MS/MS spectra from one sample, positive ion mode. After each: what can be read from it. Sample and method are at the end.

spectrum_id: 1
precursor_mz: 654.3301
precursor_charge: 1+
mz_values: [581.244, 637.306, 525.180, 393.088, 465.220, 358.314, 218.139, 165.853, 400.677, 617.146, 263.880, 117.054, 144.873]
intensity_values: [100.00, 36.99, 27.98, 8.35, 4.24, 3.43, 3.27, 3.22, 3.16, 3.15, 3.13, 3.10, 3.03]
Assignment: Tentative composition C33H54NO8P2+. Retention 22.6 min.
Peak formulas, by exact mass: 393.088 C15H23O8P2+; 525.180 C25H35O8P2+; 581.244 C29H43O8P2+ (loss of C4H11N); 637.306 C33H51O8P2+ (loss of NH3)
Structure candidates for C33H50O8P2 [M+NH4]+, most likely first: CC(C)(C)c1ccc(OP2(=O)OCC3(CO2)COP(=O)(Oc2ccc(C(C)(C)C)cc2C(C)(C)C)OC3)c(C(C)(C)C)c1: 0.33; something else: 0.67

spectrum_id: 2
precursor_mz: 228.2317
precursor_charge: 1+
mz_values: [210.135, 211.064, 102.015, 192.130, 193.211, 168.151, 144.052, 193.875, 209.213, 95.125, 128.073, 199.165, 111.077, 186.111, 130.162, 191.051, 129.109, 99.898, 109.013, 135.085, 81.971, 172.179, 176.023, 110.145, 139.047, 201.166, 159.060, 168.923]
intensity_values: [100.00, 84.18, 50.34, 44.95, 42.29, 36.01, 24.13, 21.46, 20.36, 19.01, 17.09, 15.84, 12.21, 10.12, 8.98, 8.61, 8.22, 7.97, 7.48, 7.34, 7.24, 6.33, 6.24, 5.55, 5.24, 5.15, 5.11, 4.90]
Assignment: Tentative composition C14H30NO+. Some main peaks are unassigned, so the spectrum may be mixed. Retention 22.6 min.

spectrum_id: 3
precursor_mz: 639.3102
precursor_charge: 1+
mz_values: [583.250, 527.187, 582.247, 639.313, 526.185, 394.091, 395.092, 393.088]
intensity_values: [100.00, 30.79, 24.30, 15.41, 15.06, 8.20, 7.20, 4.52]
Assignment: Precursor loses C4H8 to 583.250. Tentative formulas, best first: C31H47N2O12+ (67% of fragment height). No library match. Retention 22.6 min.

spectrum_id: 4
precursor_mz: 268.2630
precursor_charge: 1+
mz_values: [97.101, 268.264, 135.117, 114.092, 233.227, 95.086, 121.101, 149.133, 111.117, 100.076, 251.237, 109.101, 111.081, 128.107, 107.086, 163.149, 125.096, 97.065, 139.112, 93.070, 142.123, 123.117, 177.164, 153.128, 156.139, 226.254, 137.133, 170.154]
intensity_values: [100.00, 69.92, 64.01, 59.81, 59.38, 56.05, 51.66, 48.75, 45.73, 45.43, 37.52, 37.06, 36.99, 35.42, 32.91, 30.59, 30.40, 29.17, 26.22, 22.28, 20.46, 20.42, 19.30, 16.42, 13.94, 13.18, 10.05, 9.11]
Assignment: Probably FA 17:1 amide, C17H33NO, as [M+H]+. Retention 22.7 min.
Peak formulas, by exact mass: 93.070 C7H9+; 95.086 C7H11+; 97.065 C6H9O+; 97.101 C7H13+; 100.076 C5H10NO+; 107.086 C8H11+; 109.101 C8H13+; 111.081 C7H11O+; 111.117 C8H15+; 114.092 C6H12NO+; 121.101 C9H13+; 123.117 C9H15+; 125.096 C8H13O+; 128.107 C7H14NO+; 135.117 C10H15+; 137.133 C10H17+; 139.112 C9H15O+; 142.123 C8H16NO+; 153.128 C10H17O+; 156.139 C9H18NO+; 170.154 C10H20NO+ (loss of C7H14); 226.254 C15H32N+ (loss of C2H2O); 233.227 C17H29+ (loss of H2O + NH3); 251.237 C17H31O+ (loss of NH3); 268.264 C17H34NO+ (precursor)

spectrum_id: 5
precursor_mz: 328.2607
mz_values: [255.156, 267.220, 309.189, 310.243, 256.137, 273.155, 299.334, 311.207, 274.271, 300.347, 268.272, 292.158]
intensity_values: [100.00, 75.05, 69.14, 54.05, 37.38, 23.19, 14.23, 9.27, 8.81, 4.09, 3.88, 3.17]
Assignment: Composition C20H35NNaO+; not identified further. This ion alone may not settle the call. Some main peaks are unassigned, so the spectrum may be mixed. Retention 23.0 min.

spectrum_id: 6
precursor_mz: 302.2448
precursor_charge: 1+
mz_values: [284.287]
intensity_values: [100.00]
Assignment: Composition C18H33NNaO+; not identified further. This ion alone may not settle the call. Some main peaks are unassigned, so the spectrum may be mixed. Retention 23.0 min.

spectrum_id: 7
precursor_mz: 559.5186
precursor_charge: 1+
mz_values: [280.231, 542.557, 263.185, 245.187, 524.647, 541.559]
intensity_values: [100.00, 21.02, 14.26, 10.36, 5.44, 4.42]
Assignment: Tentative composition C36H67N2O2+. This ion alone may not settle the call. Some main peaks are unassigned, so the spectrum may be mixed. Retention 23.0 min.

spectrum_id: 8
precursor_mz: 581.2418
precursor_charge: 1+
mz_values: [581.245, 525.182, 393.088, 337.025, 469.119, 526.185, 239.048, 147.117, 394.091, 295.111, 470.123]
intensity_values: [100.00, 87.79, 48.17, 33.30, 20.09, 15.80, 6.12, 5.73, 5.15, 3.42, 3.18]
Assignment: Precursor loses C4H8 to 525.182. By mass alone: 147.117 C11H15+. No formula scored well. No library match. Retention 23.1 min.

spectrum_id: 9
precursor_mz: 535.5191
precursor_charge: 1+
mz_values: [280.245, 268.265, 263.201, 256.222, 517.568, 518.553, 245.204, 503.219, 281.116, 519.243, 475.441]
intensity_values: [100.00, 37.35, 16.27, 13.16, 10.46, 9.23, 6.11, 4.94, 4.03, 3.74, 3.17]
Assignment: Tentative composition C34H67N2O2+. This ion alone may not settle the call. Some main peaks are unassigned, so the spectrum may be mixed. Retention 23.1 min.

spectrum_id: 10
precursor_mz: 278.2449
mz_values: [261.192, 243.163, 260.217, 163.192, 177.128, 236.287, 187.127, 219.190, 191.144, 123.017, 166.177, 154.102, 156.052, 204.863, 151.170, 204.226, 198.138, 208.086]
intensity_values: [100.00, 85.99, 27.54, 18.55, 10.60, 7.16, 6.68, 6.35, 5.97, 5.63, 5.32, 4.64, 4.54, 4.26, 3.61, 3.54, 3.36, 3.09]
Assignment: Tentative composition C16H33NNaO+. This ion alone may not settle the call. Some main peaks are unassigned, so the spectrum may be mixed. Retention 23.3 min.

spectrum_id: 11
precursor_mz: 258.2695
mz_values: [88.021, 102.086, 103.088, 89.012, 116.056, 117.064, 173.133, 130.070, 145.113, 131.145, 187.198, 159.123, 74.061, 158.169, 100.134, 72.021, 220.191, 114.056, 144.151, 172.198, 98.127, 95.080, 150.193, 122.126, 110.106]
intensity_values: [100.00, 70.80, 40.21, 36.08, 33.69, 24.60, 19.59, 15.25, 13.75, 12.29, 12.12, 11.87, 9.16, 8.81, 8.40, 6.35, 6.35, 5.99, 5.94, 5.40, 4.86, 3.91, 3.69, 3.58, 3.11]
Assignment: No formula scored well. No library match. Retention 23.3 min.

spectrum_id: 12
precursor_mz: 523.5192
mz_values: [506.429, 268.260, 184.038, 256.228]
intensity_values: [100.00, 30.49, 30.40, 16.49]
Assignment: Tentative composition C33H67N2O2+. This scan alone may not settle the call. Some main peaks are unassigned, so the spectrum may be mixed. Retention 23.3 min.

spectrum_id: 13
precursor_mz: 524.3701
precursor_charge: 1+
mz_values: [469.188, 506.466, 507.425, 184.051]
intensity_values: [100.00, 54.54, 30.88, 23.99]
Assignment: Composition C26H55NO7P+; not identified further. This scan alone may not settle the call. Some main peaks are unassigned, so the spectrum may be mixed. Retention 23.4 min.

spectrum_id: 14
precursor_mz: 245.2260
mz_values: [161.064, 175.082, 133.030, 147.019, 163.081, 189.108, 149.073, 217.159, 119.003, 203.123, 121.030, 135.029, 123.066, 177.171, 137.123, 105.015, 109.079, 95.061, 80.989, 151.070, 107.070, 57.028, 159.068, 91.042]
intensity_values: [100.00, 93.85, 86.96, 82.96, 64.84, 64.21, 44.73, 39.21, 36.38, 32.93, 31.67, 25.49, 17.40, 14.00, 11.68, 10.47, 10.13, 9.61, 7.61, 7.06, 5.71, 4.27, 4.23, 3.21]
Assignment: Composition C18H29+; not identified further. This scan alone may not settle the call. Some main peaks are unassigned, so the spectrum may be mixed. Retention 23.4 min.

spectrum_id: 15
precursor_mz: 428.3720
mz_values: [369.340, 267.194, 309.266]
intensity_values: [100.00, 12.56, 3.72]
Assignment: Tentative composition C25H50NO4+. This scan alone may not settle the call. Retention 23.4 min.

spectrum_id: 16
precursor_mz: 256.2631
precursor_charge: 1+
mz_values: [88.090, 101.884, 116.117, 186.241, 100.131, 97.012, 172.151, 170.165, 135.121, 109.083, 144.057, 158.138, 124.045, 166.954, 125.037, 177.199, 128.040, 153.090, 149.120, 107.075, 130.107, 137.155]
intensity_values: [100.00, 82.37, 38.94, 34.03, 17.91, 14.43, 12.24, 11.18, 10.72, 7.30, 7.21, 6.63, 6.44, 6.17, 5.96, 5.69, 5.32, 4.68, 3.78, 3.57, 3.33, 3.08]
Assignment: Tentative composition C16H34NO+. This scan alone may not settle the call. Some main peaks are unassigned, so the spectrum may be mixed. Retention 23.5 min.

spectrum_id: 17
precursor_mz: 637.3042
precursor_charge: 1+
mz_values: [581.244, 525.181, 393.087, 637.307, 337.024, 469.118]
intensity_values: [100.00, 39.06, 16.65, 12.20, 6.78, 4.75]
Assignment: Precursor loses C4H8 to 581.244. Tentative formulas, best first: C29H49O15+ (92% of fragment height). The first would be C29H48O15 as [M+H]+. Assuming C29H49O15+: fragment formulas: 581.244 C25H41O15+, 525.181 C21H33O15+, 469.118 C17H25O15+, 393.087 C11H21O15+, 337.024 C7H13O15+. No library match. Retention 23.5 min.

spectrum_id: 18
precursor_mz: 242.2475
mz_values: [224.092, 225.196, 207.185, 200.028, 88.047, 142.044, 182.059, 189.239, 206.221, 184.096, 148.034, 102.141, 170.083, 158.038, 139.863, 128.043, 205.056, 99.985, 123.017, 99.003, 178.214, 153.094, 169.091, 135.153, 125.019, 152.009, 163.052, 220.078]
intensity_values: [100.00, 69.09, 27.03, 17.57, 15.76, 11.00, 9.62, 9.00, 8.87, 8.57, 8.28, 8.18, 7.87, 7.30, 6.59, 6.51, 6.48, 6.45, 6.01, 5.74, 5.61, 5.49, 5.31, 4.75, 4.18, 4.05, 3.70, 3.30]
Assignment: Tentative composition C15H32NO+. This scan alone may not settle the call. Some main peaks are unassigned, so the spectrum may be mixed. Retention 23.5 min.

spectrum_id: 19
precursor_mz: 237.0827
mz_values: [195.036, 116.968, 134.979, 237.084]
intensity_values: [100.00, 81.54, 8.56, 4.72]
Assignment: Probably not a sample metabolite as such: calcium adduct ion, CaC8H21O3S+. Retention 23.5 min.

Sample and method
Source: Homo sapiens
Mass spectrometer: LTQ Orbitrap Velos
Preparation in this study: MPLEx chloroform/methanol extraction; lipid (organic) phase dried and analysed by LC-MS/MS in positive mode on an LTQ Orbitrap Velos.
Sample: material: Calu-3 2B4 cells; method: lipidomics, positive mode; time: 7 hours; treatment: icMERS-CoV infection
Study: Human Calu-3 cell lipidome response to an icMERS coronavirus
